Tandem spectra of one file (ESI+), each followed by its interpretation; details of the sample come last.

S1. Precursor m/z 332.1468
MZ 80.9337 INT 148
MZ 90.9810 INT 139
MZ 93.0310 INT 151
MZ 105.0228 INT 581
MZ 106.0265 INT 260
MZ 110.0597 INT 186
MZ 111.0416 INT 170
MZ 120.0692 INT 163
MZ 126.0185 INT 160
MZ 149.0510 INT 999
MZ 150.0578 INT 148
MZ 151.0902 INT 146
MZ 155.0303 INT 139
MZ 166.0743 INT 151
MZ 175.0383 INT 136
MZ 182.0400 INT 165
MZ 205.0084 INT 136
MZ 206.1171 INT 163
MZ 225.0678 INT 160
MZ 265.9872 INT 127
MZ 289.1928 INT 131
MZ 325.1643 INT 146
By mass alone: 126.0185 C5H4NO3+. No confident formula. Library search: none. Elutes at 200 s.

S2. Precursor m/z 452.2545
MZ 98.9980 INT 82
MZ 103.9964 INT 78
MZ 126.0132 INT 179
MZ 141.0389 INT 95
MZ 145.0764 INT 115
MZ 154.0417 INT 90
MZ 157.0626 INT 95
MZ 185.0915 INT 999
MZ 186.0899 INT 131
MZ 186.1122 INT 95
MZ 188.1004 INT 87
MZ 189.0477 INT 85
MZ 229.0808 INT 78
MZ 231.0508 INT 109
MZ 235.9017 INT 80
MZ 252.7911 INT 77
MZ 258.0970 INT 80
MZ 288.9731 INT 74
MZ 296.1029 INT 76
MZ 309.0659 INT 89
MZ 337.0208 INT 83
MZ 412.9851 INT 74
Tentative composition C26H34N3O4+. (p = 0.60). Elutes at 264 s.
Annotated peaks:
296.1029 C16H14N3O3+ loss of C10H20O
186.1122 C9H16NO3+
185.0915 C8H13N2O3+
145.0764 C9H9N2+

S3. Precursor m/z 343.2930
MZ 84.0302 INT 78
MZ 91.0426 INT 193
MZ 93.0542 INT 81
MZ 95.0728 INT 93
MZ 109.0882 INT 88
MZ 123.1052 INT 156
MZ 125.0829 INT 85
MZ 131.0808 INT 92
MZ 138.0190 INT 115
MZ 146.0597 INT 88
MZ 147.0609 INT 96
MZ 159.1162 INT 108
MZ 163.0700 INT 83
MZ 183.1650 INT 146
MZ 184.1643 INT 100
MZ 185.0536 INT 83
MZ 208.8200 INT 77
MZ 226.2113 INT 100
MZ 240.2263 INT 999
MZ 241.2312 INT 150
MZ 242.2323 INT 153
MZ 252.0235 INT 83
Tentative composition C19H39N2O3+. A better scan would help confirm this. Some main peaks are unassigned, so the spectrum may be mixed. Elutes at 306 s.

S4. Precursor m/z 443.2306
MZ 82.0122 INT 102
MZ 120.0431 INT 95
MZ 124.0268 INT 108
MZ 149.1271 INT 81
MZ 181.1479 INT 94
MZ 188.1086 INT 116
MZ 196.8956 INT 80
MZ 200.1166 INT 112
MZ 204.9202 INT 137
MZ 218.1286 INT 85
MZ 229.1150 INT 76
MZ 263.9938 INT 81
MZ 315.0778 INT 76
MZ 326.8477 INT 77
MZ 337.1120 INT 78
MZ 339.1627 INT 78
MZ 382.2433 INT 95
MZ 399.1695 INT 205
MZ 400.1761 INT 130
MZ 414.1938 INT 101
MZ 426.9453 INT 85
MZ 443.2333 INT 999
Tentative composition C28H31N2O3+. A better scan would help confirm this. Elutes at 319 s.

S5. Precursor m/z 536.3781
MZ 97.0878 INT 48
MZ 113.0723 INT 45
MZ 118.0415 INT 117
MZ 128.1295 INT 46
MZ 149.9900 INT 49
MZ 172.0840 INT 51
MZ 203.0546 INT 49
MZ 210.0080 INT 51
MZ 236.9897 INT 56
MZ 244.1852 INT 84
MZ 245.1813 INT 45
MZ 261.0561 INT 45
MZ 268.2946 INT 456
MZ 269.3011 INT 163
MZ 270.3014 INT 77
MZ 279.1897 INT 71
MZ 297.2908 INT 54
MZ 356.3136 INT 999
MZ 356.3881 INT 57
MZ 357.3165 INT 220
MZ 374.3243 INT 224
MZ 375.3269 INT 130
Tentative composition C27H54NO9+. Elutes at 380 s.

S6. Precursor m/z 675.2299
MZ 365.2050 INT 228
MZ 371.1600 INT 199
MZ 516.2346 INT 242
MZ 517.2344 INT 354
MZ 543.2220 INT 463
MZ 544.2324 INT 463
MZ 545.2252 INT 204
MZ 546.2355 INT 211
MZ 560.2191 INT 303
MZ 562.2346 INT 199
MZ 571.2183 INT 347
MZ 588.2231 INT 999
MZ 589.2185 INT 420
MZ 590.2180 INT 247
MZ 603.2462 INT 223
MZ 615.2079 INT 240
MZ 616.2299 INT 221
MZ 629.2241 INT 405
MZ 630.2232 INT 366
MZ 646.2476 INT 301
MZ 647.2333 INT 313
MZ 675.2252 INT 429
Neutral losses: CO to 647.2333, CH2O2 to 629.2241, C2H4O2 to 615.2079. No confident formula. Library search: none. Elutes at 393 s.

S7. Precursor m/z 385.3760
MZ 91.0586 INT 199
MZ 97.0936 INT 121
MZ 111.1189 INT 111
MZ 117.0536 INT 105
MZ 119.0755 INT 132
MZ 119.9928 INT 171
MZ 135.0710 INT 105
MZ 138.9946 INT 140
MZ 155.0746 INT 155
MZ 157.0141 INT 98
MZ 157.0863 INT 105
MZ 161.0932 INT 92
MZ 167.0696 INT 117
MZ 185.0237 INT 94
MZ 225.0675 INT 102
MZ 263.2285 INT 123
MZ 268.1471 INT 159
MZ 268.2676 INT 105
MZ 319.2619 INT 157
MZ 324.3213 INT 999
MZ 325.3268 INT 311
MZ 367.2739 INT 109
By mass alone: 157.0863 C8H13O3+. No confident formula. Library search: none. Elutes at 393 s.

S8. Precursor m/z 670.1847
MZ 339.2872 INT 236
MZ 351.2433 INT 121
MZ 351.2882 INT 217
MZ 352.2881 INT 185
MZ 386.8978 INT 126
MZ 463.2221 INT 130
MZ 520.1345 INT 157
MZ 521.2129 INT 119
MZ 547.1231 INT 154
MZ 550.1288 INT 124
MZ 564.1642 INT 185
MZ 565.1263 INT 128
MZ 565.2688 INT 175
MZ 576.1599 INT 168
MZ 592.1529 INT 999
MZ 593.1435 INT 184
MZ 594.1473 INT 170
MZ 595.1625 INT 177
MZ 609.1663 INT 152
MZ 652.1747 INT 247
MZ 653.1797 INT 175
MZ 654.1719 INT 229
Neutral losses: H2O to 652.1747. Ranked ion formulas (unconfirmed): C20H43NNaO18P2+ (score 0.13, explains 90%). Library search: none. Elutes at 468 s.

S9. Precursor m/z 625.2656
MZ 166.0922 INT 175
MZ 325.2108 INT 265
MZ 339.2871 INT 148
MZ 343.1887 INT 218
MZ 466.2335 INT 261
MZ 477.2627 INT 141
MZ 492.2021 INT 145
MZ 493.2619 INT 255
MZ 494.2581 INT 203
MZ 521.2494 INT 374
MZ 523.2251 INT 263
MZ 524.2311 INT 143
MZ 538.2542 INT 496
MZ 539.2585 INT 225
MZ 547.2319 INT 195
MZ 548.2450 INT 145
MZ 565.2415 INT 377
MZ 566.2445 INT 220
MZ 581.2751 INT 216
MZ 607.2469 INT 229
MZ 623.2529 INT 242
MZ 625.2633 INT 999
Tentative composition C35H37N4O7+. Elutes at 469 s.

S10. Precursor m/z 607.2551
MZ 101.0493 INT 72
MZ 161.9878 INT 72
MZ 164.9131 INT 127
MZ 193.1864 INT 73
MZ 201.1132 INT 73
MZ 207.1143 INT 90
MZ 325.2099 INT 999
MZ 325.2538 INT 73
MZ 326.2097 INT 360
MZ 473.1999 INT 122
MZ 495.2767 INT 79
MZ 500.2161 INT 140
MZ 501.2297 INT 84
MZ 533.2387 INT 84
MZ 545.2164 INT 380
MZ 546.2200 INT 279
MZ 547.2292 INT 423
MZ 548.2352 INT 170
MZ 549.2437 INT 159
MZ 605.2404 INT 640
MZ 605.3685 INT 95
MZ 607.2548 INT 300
Tentative composition C35H35N4O6+. Another ion of the same compound would help confirm this. Elutes at 471 s.

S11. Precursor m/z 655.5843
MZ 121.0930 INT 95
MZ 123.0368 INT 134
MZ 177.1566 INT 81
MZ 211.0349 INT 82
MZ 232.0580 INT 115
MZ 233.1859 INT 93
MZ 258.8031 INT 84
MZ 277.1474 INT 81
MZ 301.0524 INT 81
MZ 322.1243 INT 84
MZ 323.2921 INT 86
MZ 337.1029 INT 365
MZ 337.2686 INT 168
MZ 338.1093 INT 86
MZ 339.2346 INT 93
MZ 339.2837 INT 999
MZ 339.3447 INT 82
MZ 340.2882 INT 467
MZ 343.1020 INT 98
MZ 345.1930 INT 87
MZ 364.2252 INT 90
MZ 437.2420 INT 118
Tentative composition C38H80NaO6+. A better scan would help confirm this. Elutes at 486 s.

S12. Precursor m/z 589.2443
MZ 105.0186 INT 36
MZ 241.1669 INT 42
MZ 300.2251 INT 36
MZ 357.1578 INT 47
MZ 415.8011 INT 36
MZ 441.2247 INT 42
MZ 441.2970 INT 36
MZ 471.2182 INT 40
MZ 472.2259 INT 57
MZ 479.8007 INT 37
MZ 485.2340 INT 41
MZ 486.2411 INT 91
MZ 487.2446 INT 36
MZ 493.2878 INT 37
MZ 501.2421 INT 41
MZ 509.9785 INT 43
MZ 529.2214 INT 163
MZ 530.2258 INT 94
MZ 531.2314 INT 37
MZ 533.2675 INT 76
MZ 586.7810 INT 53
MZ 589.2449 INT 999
By mass alone: 105.0186 C3H5O4+. No confident formula. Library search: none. Elutes at 487 s.

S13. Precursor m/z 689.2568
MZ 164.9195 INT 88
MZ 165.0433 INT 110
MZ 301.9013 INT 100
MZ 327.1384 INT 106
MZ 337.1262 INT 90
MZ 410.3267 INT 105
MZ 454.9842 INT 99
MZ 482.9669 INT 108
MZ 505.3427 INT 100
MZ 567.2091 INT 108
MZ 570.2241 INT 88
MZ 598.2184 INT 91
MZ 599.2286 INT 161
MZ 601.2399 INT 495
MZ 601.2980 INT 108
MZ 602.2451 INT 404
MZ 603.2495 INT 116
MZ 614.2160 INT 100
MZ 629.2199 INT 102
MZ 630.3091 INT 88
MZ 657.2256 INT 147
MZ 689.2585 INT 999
Tentative composition C37H38N4NaO8+. Another ion of the same compound would help confirm this. Elutes at 493 s.

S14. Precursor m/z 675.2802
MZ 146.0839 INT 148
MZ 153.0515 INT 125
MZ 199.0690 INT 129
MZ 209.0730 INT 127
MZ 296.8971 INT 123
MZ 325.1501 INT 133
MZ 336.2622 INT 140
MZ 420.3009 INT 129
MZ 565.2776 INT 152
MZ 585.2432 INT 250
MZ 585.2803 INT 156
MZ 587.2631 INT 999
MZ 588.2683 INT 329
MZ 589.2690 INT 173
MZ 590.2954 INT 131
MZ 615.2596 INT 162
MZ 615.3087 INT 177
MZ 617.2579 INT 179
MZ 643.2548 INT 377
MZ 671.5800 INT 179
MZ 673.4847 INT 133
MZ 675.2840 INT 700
Neutral losses: CH4O to 643.2548, C2H4O2 to 615.2596. No confident formula. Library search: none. Elutes at 524 s.

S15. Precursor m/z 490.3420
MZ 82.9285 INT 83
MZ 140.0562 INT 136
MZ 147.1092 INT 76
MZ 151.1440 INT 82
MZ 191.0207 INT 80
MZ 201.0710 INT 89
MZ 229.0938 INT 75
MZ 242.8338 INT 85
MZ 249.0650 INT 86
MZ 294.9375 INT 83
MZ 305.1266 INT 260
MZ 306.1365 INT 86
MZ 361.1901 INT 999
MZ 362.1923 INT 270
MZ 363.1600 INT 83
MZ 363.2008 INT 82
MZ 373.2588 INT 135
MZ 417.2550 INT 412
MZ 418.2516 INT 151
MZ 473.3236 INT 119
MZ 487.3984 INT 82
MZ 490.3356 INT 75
Tentative composition C31H44N3O2+. (p = 0.58). Elutes at 541 s.
Annotated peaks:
417.2550 C27H33N2O2+ loss of C4H11N
361.1901 C23H25N2O2+ loss of C8H19N
249.0650 C15H9N2O2+
201.0710 C16H9+

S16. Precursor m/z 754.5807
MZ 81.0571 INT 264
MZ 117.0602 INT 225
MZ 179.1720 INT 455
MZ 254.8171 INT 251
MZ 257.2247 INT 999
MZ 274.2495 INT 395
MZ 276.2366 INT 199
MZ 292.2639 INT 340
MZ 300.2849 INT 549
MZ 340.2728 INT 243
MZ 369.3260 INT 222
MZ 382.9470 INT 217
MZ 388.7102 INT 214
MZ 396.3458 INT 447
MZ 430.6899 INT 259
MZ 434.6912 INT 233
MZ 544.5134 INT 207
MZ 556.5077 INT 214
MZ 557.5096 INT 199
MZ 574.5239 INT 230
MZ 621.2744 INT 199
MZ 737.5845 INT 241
Tentative composition C43H80NO9+. Some main peaks are unassigned, so the spectrum may be mixed. Elutes at 597 s.

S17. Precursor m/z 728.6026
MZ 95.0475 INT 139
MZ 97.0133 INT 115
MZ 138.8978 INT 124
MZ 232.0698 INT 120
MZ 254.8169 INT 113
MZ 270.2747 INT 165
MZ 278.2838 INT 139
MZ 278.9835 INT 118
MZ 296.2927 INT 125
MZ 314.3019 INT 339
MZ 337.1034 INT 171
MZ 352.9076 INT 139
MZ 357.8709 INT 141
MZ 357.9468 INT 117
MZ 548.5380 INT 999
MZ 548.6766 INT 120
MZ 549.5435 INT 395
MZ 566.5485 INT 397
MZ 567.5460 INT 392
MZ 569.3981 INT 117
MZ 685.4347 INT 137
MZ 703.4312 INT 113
Ion formula C42H82NO8+; adduct and structure open. Elutes at 615 s.

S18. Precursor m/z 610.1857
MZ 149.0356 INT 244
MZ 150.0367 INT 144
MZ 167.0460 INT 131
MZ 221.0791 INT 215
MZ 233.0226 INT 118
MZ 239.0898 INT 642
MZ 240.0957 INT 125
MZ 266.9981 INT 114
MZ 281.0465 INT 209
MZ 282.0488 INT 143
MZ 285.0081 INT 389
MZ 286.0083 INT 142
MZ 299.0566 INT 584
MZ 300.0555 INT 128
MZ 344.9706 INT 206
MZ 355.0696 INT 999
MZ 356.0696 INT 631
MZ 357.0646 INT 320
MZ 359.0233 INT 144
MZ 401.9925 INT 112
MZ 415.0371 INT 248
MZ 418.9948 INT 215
Reads as siloxane background ion. (p = 0.95). Elutes at 655 s.

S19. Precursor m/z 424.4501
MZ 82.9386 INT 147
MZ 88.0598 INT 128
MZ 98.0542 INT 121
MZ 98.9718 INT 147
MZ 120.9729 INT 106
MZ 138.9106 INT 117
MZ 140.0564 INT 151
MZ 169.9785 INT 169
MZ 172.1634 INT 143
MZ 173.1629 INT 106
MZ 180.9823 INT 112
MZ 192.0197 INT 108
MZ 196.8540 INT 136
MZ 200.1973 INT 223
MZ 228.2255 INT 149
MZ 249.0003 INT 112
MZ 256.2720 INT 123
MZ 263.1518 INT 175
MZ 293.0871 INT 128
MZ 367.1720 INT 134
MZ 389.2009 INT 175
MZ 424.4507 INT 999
Tentative composition C28H58NO+. A better scan would help confirm this. Some main peaks are unassigned, so the spectrum may be mixed. Elutes at 657 s.

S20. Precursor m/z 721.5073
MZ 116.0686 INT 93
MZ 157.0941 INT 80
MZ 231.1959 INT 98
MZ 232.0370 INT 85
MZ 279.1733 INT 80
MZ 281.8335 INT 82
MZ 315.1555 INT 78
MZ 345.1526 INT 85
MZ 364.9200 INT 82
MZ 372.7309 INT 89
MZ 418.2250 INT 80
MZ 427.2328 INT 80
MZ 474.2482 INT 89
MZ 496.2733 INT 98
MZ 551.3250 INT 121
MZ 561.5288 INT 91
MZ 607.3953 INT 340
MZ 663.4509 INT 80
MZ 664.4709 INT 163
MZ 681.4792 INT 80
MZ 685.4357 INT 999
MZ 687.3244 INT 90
Tentative composition C44H70N2O4P+. Another ion of the same compound would help confirm this. Some main peaks are unassigned, so the spectrum may be mixed. Elutes at 667 s.

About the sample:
Species named by the depositors: Porites
Acquired on: maXis
Method: maXis QTOF
Data set: Coral Interface Metabolomics
Repository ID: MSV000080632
